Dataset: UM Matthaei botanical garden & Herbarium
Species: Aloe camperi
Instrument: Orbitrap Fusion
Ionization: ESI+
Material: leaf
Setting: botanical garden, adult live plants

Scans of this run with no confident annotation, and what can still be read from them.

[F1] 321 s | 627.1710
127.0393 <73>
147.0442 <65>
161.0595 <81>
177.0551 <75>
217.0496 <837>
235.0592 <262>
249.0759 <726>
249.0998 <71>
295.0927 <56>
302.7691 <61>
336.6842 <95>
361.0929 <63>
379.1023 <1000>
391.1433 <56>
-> Ion formula probably C31H31O14+.
Fragment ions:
m/z 127.0393 C6H7O3+
m/z 147.0442 C9H7O2+
m/z 161.0595 C10H9O2+
m/z 177.0551 C10H9O3+
m/z 217.0496 C12H9O4+
m/z 235.0592 C12H11O5+
m/z 249.0759 C13H13O5+
m/z 361.0929 C18H17O8+
m/z 379.1023 C18H19O9+

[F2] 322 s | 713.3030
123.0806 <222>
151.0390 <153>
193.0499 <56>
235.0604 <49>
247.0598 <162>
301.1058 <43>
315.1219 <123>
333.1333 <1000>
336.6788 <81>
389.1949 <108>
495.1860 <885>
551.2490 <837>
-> Ion formula probably C32H50NaO16+. Another ion of the same compound would help confirm this.
Fragment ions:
m/z 123.0806 C8H11O+
m/z 151.0390 C8H7O3+
m/z 193.0499 C10H9O4+
m/z 235.0604 C12H11O5+
m/z 247.0598 C13H11O5+
m/z 333.1333 C18H21O6+
m/z 389.1949 C20H30NaO6+

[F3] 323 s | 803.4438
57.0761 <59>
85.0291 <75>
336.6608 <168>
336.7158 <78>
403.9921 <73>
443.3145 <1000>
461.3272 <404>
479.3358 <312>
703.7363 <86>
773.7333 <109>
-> Ion formula probably C40H67O16+.
Fragment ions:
m/z 85.0291 C4H5O2+
m/z 443.3145 C28H43O4+
m/z 461.3272 C28H45O5+
m/z 479.3358 C28H47O6+

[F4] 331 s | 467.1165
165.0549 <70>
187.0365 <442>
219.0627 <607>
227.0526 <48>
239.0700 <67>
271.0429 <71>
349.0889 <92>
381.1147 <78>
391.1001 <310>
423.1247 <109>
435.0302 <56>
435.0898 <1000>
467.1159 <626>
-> Ion formula probably C19H24NaO12+.
Fragment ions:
m/z 165.0549 C9H9O3+
m/z 187.0365 C9H8NaO3+
m/z 219.0627 C10H12NaO4+
m/z 227.0526 C8H12NaO6+
m/z 239.0700 C15H11O3+
m/z 271.0429 C9H12NaO8+
m/z 349.0889 C15H18NaO8+
m/z 381.1147 C16H22NaO9+
m/z 391.1001 C17H20NaO9+
m/z 423.1247 C18H24NaO10+
m/z 435.0898 C18H20NaO11+
m/z 467.1159 precursor

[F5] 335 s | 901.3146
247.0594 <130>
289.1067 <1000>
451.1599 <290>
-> Ion formula probably C44H53O20+. Another ion of the same compound would help confirm this.
Fragment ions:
m/z 247.0594 C13H11O5+
m/z 289.1067 C16H17O5+
m/z 451.1599 C22H27O10+

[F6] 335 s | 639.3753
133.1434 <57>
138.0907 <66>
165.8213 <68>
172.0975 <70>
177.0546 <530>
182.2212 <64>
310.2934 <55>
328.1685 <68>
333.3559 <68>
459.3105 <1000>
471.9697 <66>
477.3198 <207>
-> Losses from the precursor: C6H12O6 to 459.3105. Low-mass fragments fit 172.0975 C8H14NO3+. No formula scored well. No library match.

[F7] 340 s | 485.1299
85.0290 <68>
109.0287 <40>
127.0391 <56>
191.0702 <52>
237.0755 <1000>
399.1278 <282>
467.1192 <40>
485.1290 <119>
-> Candidate ion formulas, none certain: C21H25O13+, score 0.89. The first would be C21H24O13 as [M+H]+. Assuming C21H25O13+: peaks explained: 467.1192 C21H23O12+, 399.1278 C18H23O10+, 237.0755 C12H13O5+, 191.0702 C11H11O3+, 127.0391 C6H7O3+, 109.0287 C6H5O2+, 85.0290 C4H5O2+. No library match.

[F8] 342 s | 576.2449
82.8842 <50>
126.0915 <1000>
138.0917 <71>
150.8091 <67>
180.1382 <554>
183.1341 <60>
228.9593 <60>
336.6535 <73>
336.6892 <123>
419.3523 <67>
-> Low-mass fragments fit 138.0917 C8H12NO+, 126.0915 C7H12NO+. Candidate ion formulas, none certain: C29H38NO11+, score 0.29. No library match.

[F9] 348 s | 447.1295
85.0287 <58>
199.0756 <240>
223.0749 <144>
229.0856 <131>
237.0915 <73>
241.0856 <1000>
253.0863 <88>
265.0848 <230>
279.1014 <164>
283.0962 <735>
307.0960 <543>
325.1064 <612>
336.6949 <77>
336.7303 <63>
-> Ion formula probably C22H23O10+.
Fragment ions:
m/z 85.0287 C4H5O2+
m/z 199.0756 C13H11O2+
m/z 223.0749 C15H11O2+
m/z 229.0856 C14H13O3+
m/z 237.0915 C16H13O2+
m/z 241.0856 C15H13O3+
m/z 253.0863 C16H13O3+
m/z 265.0848 C17H13O3+
m/z 279.1014 C18H15O3+
m/z 283.0962 C17H15O4+
m/z 307.0960 C19H15O4+
m/z 325.1064 C19H17O5+

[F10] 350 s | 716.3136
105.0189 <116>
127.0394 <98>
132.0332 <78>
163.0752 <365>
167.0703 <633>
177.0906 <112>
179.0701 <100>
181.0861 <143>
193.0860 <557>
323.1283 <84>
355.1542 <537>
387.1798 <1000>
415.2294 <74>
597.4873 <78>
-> Ion C33H50NO16+, likely [M+NH4]+ of C33H46O16; structure open.
Fragment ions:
m/z 105.0189 C3H5O4+
m/z 127.0394 C6H7O3+
m/z 163.0752 C10H11O2+
m/z 167.0703 C9H11O3+
m/z 177.0906 C11H13O2+
m/z 179.0701 C10H11O3+
m/z 181.0861 C10H13O3+
m/z 193.0860 C11H13O3+
m/z 323.1283 C20H19O4+
m/z 355.1542 C21H23O5+
m/z 387.1798 C22H27O6+

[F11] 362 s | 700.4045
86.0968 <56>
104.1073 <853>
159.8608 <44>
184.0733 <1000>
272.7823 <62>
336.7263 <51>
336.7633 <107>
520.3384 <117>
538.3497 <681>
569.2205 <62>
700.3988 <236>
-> Low-mass fragments fit 104.1073 C5H14NO+, 86.0968 C5H12N+. Candidate ion formulas, none certain: C39H58NO10+, score 0.28. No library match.

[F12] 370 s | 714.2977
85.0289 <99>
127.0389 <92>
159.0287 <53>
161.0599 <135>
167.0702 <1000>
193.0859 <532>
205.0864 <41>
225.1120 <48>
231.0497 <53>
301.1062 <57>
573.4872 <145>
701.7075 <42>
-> Ion formula probably C33H48NO16+.
Fragment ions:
m/z 85.0289 C4H5O2+
m/z 127.0389 C6H7O3+
m/z 159.0287 C6H7O5+
m/z 161.0599 C10H9O2+
m/z 167.0702 C9H11O3+
m/z 193.0859 C11H13O3+
m/z 205.0864 C12H13O3+
m/z 225.1120 C12H17O4+
m/z 231.0497 C9H11O7+
m/z 301.1062 C17H17O5+

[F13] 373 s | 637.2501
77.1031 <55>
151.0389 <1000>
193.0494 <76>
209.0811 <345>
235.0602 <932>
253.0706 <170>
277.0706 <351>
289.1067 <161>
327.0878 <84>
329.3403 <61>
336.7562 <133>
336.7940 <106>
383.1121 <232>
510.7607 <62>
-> Ion C29H42NaO14+, likely [M+Na]+ of C29H42O14; structure open. A better scan would help confirm this.
Fragment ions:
m/z 151.0389 C8H7O3+
m/z 193.0494 C10H9O4+
m/z 209.0811 C11H13O4+
m/z 235.0602 C12H11O5+
m/z 253.0706 C12H13O6+
m/z 277.0706 C14H13O6+
m/z 289.1067 C16H17O5+
m/z 327.0878 C18H15O6+
m/z 383.1121 C19H20NaO7+

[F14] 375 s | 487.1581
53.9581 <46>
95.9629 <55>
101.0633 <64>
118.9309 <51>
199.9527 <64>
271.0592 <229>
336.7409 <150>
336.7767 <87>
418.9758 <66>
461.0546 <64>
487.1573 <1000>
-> The ion is C23H28NaO10+. A better scan would help confirm this.

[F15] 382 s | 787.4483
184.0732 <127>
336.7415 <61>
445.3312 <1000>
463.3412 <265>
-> Ion formula probably C40H67O15+.
Fragment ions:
m/z 184.0732 C9H12O4+•
m/z 445.3312 C28H45O4+
m/z 463.3412 C28H47O5+

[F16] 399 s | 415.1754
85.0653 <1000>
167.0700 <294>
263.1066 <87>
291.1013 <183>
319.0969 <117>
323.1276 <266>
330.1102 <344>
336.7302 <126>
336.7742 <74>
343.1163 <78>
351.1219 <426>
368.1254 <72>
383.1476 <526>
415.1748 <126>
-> Ion formula probably C23H27O7+.
Fragment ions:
m/z 85.0653 C5H9O+
m/z 167.0700 C9H11O3+
m/z 263.1066 C18H15O2+
m/z 319.0969 C20H15O4+
m/z 323.1276 C20H19O4+
m/z 330.1102 C18H18O6+•
m/z 343.1163 C19H19O6+
m/z 351.1219 C21H19O5+
m/z 383.1476 C22H23O6+
m/z 415.1748 precursor

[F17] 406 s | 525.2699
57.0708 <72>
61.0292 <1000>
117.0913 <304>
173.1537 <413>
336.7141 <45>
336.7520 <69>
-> Candidate ion formulas, none certain: C27H41O10+, score 0.60. The first would be C27H40O10 as [M+H]+. Assuming C27H41O10+: main product ions: 173.1537 C10H21O2+, 117.0913 C6H13O2+, 61.0292 C2H5O2+, 57.0708 C4H9+. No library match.
